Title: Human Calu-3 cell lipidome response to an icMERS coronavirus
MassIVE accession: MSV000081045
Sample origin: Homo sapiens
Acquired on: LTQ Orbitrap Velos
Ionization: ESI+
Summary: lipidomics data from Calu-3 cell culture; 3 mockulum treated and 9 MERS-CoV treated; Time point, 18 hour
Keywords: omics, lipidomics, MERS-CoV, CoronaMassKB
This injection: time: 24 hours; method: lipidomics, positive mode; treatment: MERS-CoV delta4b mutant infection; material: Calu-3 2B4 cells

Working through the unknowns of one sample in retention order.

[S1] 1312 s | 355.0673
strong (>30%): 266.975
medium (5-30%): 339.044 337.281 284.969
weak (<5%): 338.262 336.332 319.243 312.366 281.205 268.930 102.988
Likely inorganic or metal-containing ion.

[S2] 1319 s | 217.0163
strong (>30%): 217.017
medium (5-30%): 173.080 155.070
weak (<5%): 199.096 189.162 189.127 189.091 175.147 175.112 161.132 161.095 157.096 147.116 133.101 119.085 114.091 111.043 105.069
Fragments with one fitting formula: 111.043 C6H7O2+.

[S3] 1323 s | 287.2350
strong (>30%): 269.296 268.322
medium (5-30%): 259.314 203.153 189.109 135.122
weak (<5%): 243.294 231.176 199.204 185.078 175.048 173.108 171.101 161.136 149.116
Ion formula C20H31O+; adduct and structure open. This scan alone may not settle the call. Much of the strong signal is not assigned to this ion.

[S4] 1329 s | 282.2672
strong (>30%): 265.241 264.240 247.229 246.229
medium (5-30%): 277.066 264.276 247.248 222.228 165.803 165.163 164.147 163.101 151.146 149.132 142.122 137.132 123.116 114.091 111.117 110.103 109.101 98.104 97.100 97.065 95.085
Losses from the precursor: NH3 to 265.241.

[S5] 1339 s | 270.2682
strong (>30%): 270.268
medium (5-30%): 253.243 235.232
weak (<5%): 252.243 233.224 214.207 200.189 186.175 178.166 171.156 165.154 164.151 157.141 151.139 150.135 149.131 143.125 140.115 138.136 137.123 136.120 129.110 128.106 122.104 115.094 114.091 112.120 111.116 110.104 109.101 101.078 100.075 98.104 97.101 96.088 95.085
Losses from the precursor: NH3 to 253.243, H2O + NH3 to 235.232.

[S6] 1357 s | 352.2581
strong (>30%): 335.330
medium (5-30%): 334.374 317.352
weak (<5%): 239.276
Ion formula C22H35NNaO+; adduct and structure open. Another ion of the same compound would help confirm this. Much of the strong signal is not assigned to this ion.

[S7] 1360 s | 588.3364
strong (>30%): 588.338 [C33H47N3NaO5+ (precursor)]
medium (5-30%): 370.172 [C18H25N3NaO4+] 219.173 [C15H23O+ (piece *Cc1cc(C(C)(C)C)c(O)c(C(C)(C)C)c1)] 152.006 [C3H3N3NaO3+]
weak (<5%): 241.155 [C15H22NaO+]
[M+Na]+ of C33H47N3O5, probably CC(C)(C)c1cc(Cn2c(=O)[nH]c(=O)n(Cc3cc(C(C)(C)C)c(O)c(C(C)(C)C)c3)c2=O)cc(C(C)(C)C)c1O.
Possible structures for C33H47N3O5 [M+Na]+ (probability): 0.75 CC(C)(C)c1cc(Cn2c(=O)[nH]c(=O)n(Cc3cc(C(C)(C)C)c(O)c(C(C)(C)C)c3)c2=O)cc(C(C)(C)C)c1O; 0.25 not listed

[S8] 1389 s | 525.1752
strong (>30%): 525.179 [C29H25F4N2O3+ (precursor)] 469.117 [C25H17F4N2O3+ (C4H8 lost)]
medium (5-30%): 470.121 413.055 337.024 239.047
weak (<5%): 414.059 393.087 338.027 313.120 295.110 [C17H15F4+] 283.109 240.050 227.047 169.076 159.081 141.070
Ion C29H25F4N2O3+, likely [M+H]+ of C29H24F4N2O3; structure open. This scan alone may not settle the call.
Possible structures for C29H24F4N2O3 [M+H]+ (probability): 0.37 Imlunestrant, Oc1ccc2c3c(cnc2c1)-c1ccc(C(F)(F)F)cc1OC3c1ccc(OCCN2CC(CF)C2)cc1; 0.63 not listed

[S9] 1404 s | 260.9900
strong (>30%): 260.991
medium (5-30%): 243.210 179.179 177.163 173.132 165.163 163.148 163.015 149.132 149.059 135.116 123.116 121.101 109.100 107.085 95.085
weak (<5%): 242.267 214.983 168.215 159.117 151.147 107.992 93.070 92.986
Losses from the precursor: H3PO4 to 163.015.

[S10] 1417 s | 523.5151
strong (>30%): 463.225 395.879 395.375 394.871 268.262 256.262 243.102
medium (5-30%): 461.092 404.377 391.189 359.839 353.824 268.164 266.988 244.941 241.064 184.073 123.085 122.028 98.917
Best ion formula, uncertain: C33H67N2O2+. This scan alone may not settle the call.

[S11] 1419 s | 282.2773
strong (>30%): 282.278 [C18H36NO+ (precursor)]
medium (5-30%): 265.253 [C18H33O+ (NH3 lost)] 247.242 [C18H31+ (H2O + NH3 lost)]
weak (<5%): 264.267 [C18H34N+ (H2O lost)] 264.240 246.229 226.216 [C14H28NO+ (C4H8 lost)] 212.201 [C13H26NO+ (C5H10 lost)] 198.185 [C12H24NO+ (C6H12 lost)] 191.179 184.169 [C11H22NO+ (C7H14 lost)] 177.163 170.153 [C10H20NO+ (C8H16 lost)] 167.143 [C11H19O+ (C7H17N lost)] 163.148 156.138 [C9H18NO+ (C9H18 lost)] 153.127 [C10H17O+ (C8H19N lost)] 151.148 [C11H19+ (C7H17NO lost)] 149.132 [C11H17+ (C7H19NO lost)] 142.122 [C8H16NO+ (C10H20 lost)] 139.111 [C9H15O+ (C9H21N lost)] 137.132 [C10H17+ (C8H19NO lost)] 135.116 [C10H15+ (C8H21NO lost)] 128.107 [C7H14NO+ (C11H22 lost)] 125.096 [C8H13O+ (C10H23N lost)] 123.116 [C9H15+ (C9H21NO lost)] 121.101 [C9H13+ (C9H23NO lost)] 114.091 [C6H12NO+ (C12H24 lost)] 111.116 [C8H15+ (C10H21NO lost)] 111.080 [C7H11O+ (C11H25N lost)] 109.101 [C8H13+ (C10H23NO lost)] 107.085 [C8H11+ (C10H25NO lost)] 100.075 [C5H10NO+ (C13H26 lost)] 97.101 [C7H13+ (C11H23NO lost)] 97.064 [C6H9O+ (C12H27N lost)] 95.085 [C7H11+ (C11H25NO lost)]
A weak lead: FA 18:1 amide, C18H35NO, [M+H]+.

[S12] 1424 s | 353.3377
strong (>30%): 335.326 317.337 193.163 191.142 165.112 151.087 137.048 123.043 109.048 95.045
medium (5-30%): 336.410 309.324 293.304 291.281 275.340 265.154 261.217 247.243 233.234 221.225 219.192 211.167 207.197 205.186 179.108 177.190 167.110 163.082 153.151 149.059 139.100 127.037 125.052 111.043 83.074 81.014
Ion formula C23H45O2+; adduct and structure open. This scan alone may not settle the call. Much of the strong signal is not assigned to this ion.

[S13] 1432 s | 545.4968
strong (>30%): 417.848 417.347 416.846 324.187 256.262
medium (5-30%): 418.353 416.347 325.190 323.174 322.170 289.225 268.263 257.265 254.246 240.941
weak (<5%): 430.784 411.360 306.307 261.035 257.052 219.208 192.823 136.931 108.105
Best ion formula, uncertain: C33H66N2NaO2+. Another ion of the same compound would help confirm this.

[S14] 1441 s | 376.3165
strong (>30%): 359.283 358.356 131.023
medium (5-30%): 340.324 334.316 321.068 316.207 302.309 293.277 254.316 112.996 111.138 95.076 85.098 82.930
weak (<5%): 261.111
Best ion formula, uncertain: C22H43NNaO2+. Another ion of the same compound would help confirm this.

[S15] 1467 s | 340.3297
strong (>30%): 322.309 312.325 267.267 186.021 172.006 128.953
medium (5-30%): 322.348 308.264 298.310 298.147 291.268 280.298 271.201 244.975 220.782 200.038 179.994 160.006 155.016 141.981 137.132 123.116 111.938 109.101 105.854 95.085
Fragments with one fitting formula: 137.132 C10H17+, 123.116 C9H15+, 109.101 C8H13+, 95.085 C7H11+.
